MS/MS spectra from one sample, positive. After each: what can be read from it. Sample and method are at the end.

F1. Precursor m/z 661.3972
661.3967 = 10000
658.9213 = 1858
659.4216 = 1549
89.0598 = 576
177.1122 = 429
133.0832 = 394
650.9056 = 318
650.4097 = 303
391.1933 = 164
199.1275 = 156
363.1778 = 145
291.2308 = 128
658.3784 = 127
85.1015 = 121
Ion formula probably C30H61O15+. Retention 6.2 min.

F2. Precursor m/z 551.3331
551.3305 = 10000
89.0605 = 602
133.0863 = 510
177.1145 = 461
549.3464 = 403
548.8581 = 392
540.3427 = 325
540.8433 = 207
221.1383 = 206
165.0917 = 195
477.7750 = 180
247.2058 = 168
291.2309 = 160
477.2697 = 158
By mass alone: 165.0917 C10H13O2+, 133.0863 C6H13O3+, 89.0605 C4H9O2+. Possible markers: 133.0863 (polyethylene glycol unit), 89.0605 (polyethylene glycol unit). Retention 6.2 min.

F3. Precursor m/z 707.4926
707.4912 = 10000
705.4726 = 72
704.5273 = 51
Ion formula probably C35H72NaO12+. Another ion of the same compound would help confirm this. Retention 6.5 min.

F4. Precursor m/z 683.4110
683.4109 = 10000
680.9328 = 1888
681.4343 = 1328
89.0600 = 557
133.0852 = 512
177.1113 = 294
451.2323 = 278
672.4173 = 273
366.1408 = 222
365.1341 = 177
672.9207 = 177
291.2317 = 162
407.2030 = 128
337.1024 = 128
By mass alone: 89.0600 C4H9O2+. Possible markers: 89.0600 (polyethylene glycol unit). Retention 6.2 min.

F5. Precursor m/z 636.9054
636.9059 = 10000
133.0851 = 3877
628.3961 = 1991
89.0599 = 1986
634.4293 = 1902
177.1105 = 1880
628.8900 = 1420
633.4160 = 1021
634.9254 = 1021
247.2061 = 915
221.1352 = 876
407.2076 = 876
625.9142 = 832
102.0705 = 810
By mass alone: 89.0599 C4H9O2+. Possible markers: 89.0599 (polyethylene glycol unit). Retention 6.2 min.

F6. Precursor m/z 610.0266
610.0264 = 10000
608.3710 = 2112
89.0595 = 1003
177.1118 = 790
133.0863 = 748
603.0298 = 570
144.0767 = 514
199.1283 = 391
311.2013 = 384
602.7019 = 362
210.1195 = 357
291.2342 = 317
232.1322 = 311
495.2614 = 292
By mass alone: 133.0863 C6H13O3+, 89.0595 C4H9O2+. Possible markers: 133.0863 (polyethylene glycol unit), 89.0595 (polyethylene glycol unit). Retention 6.1 min.

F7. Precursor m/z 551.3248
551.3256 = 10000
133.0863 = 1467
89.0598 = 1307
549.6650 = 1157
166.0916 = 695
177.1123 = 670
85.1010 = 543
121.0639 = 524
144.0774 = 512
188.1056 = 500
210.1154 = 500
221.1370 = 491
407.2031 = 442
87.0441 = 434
By mass alone: 133.0863 C6H13O3+, 89.0598 C4H9O2+, 87.0441 C4H7O2+, 85.1010 C6H13+. Possible markers: 133.0863 (polyethylene glycol unit), 89.0598 (polyethylene glycol unit). Retention 6.1 min.

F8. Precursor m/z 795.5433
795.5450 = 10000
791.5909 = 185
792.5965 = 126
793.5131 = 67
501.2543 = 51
Ion formula probably C39H80NaO14+. Another ion of the same compound would help confirm this. Retention 6.6 min.

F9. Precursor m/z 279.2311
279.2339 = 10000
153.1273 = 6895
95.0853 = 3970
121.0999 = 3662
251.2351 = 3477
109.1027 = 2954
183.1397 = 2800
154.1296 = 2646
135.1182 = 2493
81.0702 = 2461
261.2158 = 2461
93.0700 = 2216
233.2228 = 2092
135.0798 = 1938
Neutral losses: CO to 251.2351. By mass alone: 153.1273 C10H17O+, 95.0853 C7H11+, 93.0700 C7H9+, 81.0702 C6H9+. Retention 6.3 min.

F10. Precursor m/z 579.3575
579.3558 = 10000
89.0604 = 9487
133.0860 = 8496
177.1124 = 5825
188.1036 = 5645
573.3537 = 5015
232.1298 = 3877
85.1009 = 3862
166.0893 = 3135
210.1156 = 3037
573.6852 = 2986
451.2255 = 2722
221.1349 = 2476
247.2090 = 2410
By mass alone: 133.0860 C6H13O3+, 89.0604 C4H9O2+, 85.1009 C6H13+. Possible markers: 133.0860 (polyethylene glycol unit), 89.0604 (polyethylene glycol unit). Retention 6.1 min.

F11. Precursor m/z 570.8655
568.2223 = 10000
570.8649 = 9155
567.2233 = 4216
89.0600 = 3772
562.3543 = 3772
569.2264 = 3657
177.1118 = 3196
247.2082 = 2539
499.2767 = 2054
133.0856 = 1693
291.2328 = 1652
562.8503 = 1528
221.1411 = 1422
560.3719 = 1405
By mass alone: 89.0600 C4H9O2+. Possible markers: 89.0600 (polyethylene glycol unit). Retention 6.2 min.

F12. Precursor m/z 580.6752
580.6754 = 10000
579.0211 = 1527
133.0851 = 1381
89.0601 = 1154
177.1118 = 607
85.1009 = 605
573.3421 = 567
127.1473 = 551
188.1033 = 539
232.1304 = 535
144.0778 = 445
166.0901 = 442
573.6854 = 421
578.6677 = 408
By mass alone: 127.1473 C9H19+, 89.0601 C4H9O2+, 85.1009 C6H13+. Possible markers: 89.0601 (polyethylene glycol unit). Retention 6.1 min.

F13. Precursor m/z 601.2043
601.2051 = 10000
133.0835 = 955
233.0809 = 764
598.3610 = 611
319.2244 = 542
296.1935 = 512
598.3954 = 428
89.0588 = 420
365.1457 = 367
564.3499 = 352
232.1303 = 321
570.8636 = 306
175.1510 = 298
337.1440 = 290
Ion formula probably C32H34NaO10+. This scan alone may not settle the call. Retention 6.3 min.

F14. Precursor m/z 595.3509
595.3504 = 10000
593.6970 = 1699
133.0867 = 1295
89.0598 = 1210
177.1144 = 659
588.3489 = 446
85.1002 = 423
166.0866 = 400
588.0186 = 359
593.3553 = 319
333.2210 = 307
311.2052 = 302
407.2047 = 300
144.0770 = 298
By mass alone: 89.0598 C4H9O2+, 85.1002 C6H13+. Possible markers: 89.0598 (polyethylene glycol unit). Retention 6.1 min.

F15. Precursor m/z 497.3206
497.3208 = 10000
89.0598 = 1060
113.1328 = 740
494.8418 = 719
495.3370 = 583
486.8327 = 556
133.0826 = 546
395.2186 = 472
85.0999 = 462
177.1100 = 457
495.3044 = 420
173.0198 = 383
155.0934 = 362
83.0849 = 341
By mass alone: 113.1328 C8H17+, 89.0598 C4H9O2+, 83.0849 C6H11+. Possible markers: 89.0598 (polyethylene glycol unit). Retention 6.3 min.

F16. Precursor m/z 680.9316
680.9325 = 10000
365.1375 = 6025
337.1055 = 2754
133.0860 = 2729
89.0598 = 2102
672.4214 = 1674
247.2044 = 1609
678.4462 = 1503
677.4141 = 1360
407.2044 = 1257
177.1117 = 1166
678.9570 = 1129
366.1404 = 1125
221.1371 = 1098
By mass alone: 133.0860 C6H13O3+, 89.0598 C4H9O2+. Possible markers: 133.0860 (polyethylene glycol unit), 89.0598 (polyethylene glycol unit). Retention 6.2 min.

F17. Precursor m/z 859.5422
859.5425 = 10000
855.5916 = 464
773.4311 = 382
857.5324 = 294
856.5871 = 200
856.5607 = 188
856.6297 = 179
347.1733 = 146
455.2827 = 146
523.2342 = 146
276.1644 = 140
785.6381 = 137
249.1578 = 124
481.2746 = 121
Ion formula probably C43H80NaO15+. This scan alone may not settle the call. Retention 6.2 min.

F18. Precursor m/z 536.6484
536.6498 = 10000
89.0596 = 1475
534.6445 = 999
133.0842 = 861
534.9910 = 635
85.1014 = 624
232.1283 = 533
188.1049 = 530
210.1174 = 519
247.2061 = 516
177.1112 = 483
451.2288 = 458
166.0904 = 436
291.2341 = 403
By mass alone: 89.0596 C4H9O2+, 85.1014 C6H13+. Possible markers: 89.0596 (polyethylene glycol unit). Retention 6.1 min.

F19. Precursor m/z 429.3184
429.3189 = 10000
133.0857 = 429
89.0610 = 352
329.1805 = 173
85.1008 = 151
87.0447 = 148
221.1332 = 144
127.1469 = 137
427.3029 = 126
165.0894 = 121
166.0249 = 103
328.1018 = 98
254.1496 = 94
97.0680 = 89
Ion formula probably C22H46NaO6+. This scan alone may not settle the call. Retention 6.6 min.

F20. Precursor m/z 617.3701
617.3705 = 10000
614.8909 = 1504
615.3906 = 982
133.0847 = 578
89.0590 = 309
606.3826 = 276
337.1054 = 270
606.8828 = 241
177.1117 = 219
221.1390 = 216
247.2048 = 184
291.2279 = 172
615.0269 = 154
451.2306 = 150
By mass alone: 89.0590 C4H9O2+. Possible markers: 89.0590 (polyethylene glycol unit). Retention 6.2 min.

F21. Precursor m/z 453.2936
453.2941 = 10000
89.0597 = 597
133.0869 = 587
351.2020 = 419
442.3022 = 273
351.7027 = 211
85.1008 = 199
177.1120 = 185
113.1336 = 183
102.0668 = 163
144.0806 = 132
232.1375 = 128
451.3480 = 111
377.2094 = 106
By mass alone: 144.0806 C10H10N+, 89.0597 C4H9O2+, 85.1008 C6H13+. Possible markers: 89.0597 (polyethylene glycol unit). Retention 6.5 min.

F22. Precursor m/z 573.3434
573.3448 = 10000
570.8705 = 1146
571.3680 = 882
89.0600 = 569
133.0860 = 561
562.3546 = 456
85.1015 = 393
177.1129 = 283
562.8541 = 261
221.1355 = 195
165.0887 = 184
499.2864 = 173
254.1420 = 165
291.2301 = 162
By mass alone: 133.0860 C6H13O3+, 89.0600 C4H9O2+, 85.1015 C6H13+. Possible markers: 133.0860 (polyethylene glycol unit), 89.0600 (polyethylene glycol unit). Retention 6.2 min.

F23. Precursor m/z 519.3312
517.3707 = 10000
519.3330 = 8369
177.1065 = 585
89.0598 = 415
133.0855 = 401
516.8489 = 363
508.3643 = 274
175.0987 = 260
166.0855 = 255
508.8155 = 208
Ion formula probably C30H47O7+. This spectrum alone may not be enough to confirm it. Retention 6.3 min.

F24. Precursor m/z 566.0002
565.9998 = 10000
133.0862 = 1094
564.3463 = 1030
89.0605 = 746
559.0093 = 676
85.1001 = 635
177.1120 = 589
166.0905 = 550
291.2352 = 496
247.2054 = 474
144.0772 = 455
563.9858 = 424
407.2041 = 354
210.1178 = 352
By mass alone: 133.0862 C6H13O3+, 89.0605 C4H9O2+, 85.1001 C6H13+. Possible markers: 133.0862 (polyethylene glycol unit), 89.0605 (polyethylene glycol unit). Retention 6.1 min.

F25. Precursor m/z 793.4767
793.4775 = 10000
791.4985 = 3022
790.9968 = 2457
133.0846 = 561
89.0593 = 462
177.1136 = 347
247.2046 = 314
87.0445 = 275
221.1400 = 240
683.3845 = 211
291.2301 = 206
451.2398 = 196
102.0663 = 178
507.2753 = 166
By mass alone: 89.0593 C4H9O2+, 87.0445 C4H7O2+. Possible markers: 89.0593 (polyethylene glycol unit). Retention 6.1 min.

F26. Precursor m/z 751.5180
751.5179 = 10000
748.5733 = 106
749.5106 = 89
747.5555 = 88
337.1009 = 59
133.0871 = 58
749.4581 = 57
Ion formula probably C37H76NaO13+. Another ion of the same compound would help confirm this. Retention 6.4 min.

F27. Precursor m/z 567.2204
567.2213 = 10000 precursor
347.1121 = 1375 C18H19O7+
445.1839 = 1017
241.2156 = 273 C15H29O2+
563.8606 = 238
446.1829 = 216
163.0790 = 150
565.6740 = 134
348.1140 = 131
564.3277 = 128
565.3216 = 120
562.3518 = 115
451.2326 = 107
167.1144 = 104
Ion formula probably C29H36NaO10+. This scan alone may not settle the call. (p = 0.90). Retention 6.2 min.

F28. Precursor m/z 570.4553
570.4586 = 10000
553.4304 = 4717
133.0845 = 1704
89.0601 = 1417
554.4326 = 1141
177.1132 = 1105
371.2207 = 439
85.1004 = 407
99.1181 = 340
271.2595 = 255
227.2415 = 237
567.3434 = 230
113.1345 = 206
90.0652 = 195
Neutral losses: NH3 to 553.4304. By mass alone: 89.0601 C4H9O2+, 85.1004 C6H13+. Possible markers: 89.0601 (polyethylene glycol unit). Retention 6.5 min.

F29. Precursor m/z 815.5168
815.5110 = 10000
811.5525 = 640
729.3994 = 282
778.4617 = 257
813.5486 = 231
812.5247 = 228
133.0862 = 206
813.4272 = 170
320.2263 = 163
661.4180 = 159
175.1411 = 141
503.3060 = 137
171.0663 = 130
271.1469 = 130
Ion formula probably C41H76NaO14+. Another ion of the same compound would help confirm this. Retention 6.3 min.

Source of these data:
Species: Homo sapiens
MS platform: maXis
Study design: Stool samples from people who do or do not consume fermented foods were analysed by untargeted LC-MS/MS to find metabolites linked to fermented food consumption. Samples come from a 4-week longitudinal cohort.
Sample: material: feces
Dataset: Danone fermentation study
Repository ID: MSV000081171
